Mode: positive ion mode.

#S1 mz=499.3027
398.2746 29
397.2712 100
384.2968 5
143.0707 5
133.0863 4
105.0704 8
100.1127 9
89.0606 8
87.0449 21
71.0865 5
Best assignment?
Best ion formula, uncertain: C28H44NaO6+. This spectrum alone may not be enough to confirm it. Retention time: 15.7 min.
Annotated peaks: 71.0865 C5H11+ | 87.0449 C4H7O2+ | 105.0704 C8H9+ | 397.2712 C24H38NaO3+

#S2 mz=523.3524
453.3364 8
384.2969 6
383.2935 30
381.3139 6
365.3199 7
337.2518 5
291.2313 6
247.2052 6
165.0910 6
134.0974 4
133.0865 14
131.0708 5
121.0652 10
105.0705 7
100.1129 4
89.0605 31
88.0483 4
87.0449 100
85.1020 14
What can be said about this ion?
By mass alone: 133.0865 C6H13O3+, 121.0652 C8H9O+, 105.0705 C8H9+, 89.0605 C4H9O2+, 87.0449 C4H7O2+, 85.1020 C6H13+. Retention time: 15.7 min.

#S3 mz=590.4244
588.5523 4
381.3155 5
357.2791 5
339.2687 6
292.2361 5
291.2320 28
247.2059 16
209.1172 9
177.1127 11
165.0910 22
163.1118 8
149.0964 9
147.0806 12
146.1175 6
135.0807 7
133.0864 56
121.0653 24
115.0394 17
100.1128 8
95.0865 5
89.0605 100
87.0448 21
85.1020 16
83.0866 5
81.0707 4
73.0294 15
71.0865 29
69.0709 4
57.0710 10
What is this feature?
Tentatively CCCCCCCCCc1ccc(OCCOCCOCCOCCOCCOCCOCCOCCO)cc1 or a related isomer (C31H56O9, [M+NH4]+). Retention time: 15.7 min.
Annotated peaks: 57.0710 C4H9+ | 69.0709 C5H9+ | 71.0865 C5H11+ | 73.0294 C3H5O2+ | 81.0707 C6H9+ | 83.0866 C6H11+ | 85.1020 C6H13+ | 87.0448 C4H7O2+ | 95.0865 C7H11+ | 115.0394 C5H7O3+ | 121.0653 C8H9O+ | 135.0807 C9H11O+ | 147.0806 C10H11O+ | 149.0964 C10H13O+ | 163.1118 C11H15O+ | 165.0910 C10H13O2+ | 209.1172 C12H17O3+ | 247.2059 C17H27O+ | 291.2320 C19H31O2+
Structure candidates for C31H56O9 [M+NH4]+, most likely first: CCCCCCCCCc1ccc(OCCOCCOCCOCCOCCOCCOCCOCCO)cc1 (0.42) | CCCCCCC(C)(C)c1ccc(OCCOCCOCCOCCOCCOCCOCCOCCO)cc1 (0.07) | CCC(C)CCC(CC)c1ccc(OCCOCCOCCOCCOCCOCCOCCOCCO)cc1 (0.03) | none of these (0.48)

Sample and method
Sample origin: Fusarium fujikuroi
MS platform: Q Exactive
Treatment: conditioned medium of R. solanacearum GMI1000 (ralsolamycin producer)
Material: culture extract
Medium: high-nitrogen ICI medium (60 mM NH4NO3)
Study: Fusarium
Tags: Co-Culture 10% ICI 100% ICI
